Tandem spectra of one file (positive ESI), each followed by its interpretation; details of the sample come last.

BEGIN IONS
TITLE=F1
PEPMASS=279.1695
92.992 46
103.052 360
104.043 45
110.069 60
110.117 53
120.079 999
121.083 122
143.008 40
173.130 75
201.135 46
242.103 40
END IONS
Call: Composition C15H23N2O3+; not identified further. This scan alone may not settle the call. RT = 3.4 min

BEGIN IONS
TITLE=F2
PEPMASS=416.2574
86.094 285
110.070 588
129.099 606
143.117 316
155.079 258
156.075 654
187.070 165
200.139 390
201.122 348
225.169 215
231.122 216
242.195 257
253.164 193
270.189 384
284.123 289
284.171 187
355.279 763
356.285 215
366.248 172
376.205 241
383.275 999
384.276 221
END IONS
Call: Low-mass fragments fit 143.117 C7H15N2O+, 110.070 C5H8N3+. Formula: undetermined. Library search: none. RT = 3.5 min

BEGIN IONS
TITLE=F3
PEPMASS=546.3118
86.095 91 C5H12N+
102.053 124
120.078 123
129.101 123 C6H13N2O+
132.101 68 C6H14NO2+
136.074 142
145.096 399 C6H13N2O2+
173.090 999 C7H13N2O3+
173.127 156 C8H17N2O2+
174.095 89
197.126 157 C10H17N2O2+
201.084 92
201.122 165 C9H17N2O3+
215.137 335 C10H19N2O3+
243.131 128
244.090 71
245.187 179 C17H25O+
302.135 883 C14H22O7+•
303.136 177
331.124 84
387.225 78 C22H31N2O4+
415.215 89 C18H31N4O7+
END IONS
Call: Best ion formula, uncertain: C24H44N5O9+. RT = 3.5 min

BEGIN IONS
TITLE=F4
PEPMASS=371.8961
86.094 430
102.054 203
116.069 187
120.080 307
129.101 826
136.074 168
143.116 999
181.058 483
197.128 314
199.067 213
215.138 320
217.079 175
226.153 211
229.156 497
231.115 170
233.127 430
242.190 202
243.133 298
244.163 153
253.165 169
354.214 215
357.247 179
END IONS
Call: Low-mass fragments fit 120.080 C8H10N+, 102.054 C4H8NO2+. Formula: undetermined. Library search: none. RT = 3.5 min

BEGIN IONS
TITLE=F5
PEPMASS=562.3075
86.096 154 C5H12N+
102.053 264
116.069 144
120.077 354
129.100 372 C6H13N2O+
132.100 310
136.074 770 C8H10NO+
161.089 335
171.076 821 C7H11N2O3+
172.076 182
189.084 279
197.127 270 C10H17N2O2+
212.102 203 C9H14N3O3+
215.138 801 C10H19N2O3+
225.120 161 C9H15N5O2+•
231.094 150 C7H13N5O4+•
245.185 140 C12H25N2O3+
249.157 151 C14H21N2O2+
300.119 999
301.121 178
318.130 431
326.142 278 C12H24NO9+
END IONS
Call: Best ion formula, uncertain: C24H44N5O10+. RT = 3.5 min

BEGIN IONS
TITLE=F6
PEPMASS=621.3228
102.054 141 C4H8NO2+
120.080 531 C8H10N+
166.084 104 C7H10N4O+•
215.103 118 C10H11N6+
216.097 104 C8H14N3O4+
226.077 218
232.130 127
233.165 999
234.166 114
243.134 145
244.090 138 C7H12N6O4+•
244.128 105 C10H18N3O4+
261.159 584
262.165 120
280.127 217 C13H18N3O4+
315.204 106 C19H27N2O2+
326.132 121 C14H20N3O6+
343.156 134
358.163 117 C20H24NO5+
390.198 143
505.225 98 C24H33N4O8+
540.006 168
END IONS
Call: Ion C29H45N6O9+, likely [M+H]+ of C29H44N6O9; structure open. Class: Carboxylic acids and derivatives. RT = 3.5 min.
Structure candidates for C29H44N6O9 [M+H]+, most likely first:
- CCC(C)C(NC(=O)C(N)Cc1ccccc1)C(=O)NC(CCC(=O)O)C(=O)NC(CC(N)=O)C(=O)NC(C(=O)O)C(C)C (in silico): 6%
- CC(C)CC(NC(=O)C(N)Cc1ccccc1)C(=O)NC(CCC(=O)O)C(=O)NC(CC(N)=O)C(=O)NC(C(=O)O)C(C)C (in silico): 5%
- something else: 89%

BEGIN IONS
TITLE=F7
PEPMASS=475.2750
84.044 128 C4H6NO+
86.096 174 C5H12N+
120.079 350
129.102 213 C6H13N2O+
132.076 151 C4H10N3O2+
132.104 293
136.073 203 C6H8N4+•
140.070 169 C7H10NO2+
168.063 248 C6H8N4O2+•
170.089 123
183.109 208
187.145 234
197.131 126 C15H17+
201.122 489 C9H17N2O3+
203.100 999 C8H15N2O4+
215.137 413 C10H19N2O3+
219.076 162
227.178 140 C17H23+
231.096 534 C9H15N2O5+
242.148 126 C11H20N3O3+
243.147 182 C15H19N2O+
268.136 129
END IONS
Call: Best ion formula, uncertain: C21H39N4O8+. RT = 3.5 min

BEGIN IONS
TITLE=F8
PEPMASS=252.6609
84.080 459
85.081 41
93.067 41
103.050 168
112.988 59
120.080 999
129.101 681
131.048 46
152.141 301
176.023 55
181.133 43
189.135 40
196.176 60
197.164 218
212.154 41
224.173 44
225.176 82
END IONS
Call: Formula: undetermined. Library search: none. RT = 3.5 min

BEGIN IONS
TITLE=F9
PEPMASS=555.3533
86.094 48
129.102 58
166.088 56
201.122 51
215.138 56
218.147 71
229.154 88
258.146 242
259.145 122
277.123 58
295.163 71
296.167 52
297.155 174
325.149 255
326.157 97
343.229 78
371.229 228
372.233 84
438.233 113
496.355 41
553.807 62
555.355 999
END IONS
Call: Formula: undetermined. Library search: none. RT = 3.6 min

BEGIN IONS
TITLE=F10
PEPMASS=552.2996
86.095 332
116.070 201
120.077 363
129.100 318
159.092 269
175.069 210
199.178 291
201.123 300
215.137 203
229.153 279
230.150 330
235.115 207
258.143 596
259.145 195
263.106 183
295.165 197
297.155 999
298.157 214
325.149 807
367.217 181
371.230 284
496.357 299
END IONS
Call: Low-mass fragments fit 116.070 C5H10NO2+, 86.095 C5H12N+. Formula: undetermined. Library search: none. RT = 3.6 min

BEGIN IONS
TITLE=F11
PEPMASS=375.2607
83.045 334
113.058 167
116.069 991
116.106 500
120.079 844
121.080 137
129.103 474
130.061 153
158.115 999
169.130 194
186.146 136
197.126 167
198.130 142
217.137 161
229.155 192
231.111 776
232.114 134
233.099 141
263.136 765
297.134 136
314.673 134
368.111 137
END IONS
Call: Low-mass fragments fit 120.079 C8H10N+, 116.106 C6H14NO+, 116.069 C5H10NO2+. Formula: undetermined. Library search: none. RT = 3.6 min

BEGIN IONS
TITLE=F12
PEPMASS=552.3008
84.078 201
86.095 437
120.080 358 C8H10N+
129.100 474
130.084 257
147.111 472 C6H15N2O2+
155.079 270 C5H9N5O+•
182.076 213 C4H12N3O5+
200.138 196 C9H18N3O2+
201.124 762 C12H15N3+•
215.139 536
218.148 600 C9H20N3O3+
230.149 283
258.144 999 C11H20N3O4+
284.123 414 C14H20O6+•
295.165 303 C18H21N3O+•
306.145 195 C17H22O5+•
366.246 195
383.279 290 C23H35N4O+
451.338 198
468.362 315
496.361 662
END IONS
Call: Best ion formula, uncertain: C26H42N5O8+. RT = 3.6 min

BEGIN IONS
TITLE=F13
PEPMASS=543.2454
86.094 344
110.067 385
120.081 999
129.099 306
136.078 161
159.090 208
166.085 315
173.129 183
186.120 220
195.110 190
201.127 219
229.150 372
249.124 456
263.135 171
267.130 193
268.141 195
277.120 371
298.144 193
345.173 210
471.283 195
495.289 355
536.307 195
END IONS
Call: Best ion formula, uncertain: C27H35N4O8+. This scan alone may not settle the call. RT = 3.6 min

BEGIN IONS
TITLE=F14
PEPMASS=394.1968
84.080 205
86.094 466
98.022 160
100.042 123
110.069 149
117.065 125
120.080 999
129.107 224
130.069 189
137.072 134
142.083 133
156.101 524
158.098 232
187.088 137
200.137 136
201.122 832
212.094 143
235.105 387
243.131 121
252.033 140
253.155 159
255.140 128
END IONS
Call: Ion C19H28N3O6+, likely [M+H]+ of C19H27N3O6; structure open. RT = 3.7 min

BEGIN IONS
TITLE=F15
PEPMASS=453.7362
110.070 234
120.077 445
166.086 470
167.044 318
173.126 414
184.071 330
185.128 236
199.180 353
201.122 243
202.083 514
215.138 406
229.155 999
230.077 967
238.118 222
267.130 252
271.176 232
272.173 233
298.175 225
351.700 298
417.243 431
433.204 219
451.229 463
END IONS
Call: Low-mass fragments fit 166.086 C9H12NO2+. Formula: undetermined. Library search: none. RT = 3.7 min

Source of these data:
Organism or sample type: Homo sapiens
Acquired on: maXis
Study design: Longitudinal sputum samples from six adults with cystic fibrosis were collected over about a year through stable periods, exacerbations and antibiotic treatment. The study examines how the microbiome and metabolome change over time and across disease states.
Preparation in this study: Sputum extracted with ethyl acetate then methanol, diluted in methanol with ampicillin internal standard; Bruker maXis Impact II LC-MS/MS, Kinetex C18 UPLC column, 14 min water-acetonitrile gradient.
Material: sputum
Extract: ethyl acetate and methanol
Method: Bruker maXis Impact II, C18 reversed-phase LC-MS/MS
Clinical group: cystic fibrosis
Data set: Longitudinal CF Sputum Samples
